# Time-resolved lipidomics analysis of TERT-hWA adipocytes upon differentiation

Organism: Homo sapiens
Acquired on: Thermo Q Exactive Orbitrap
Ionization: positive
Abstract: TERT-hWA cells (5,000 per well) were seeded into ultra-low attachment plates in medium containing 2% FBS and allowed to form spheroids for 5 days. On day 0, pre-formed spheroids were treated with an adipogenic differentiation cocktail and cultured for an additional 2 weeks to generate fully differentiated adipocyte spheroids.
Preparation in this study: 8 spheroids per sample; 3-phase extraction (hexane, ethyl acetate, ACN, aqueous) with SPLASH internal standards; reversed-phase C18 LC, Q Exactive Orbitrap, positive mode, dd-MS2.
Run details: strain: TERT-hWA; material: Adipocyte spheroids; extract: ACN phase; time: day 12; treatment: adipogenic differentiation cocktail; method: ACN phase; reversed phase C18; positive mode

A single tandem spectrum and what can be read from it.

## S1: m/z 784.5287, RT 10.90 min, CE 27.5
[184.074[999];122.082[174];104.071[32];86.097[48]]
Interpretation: Likely the lipid PC 33:1 (C41H80NO8P, [M+K]+). This ion alone may not settle the call. Estimated probability 0.82. The spectrum may be mixed.
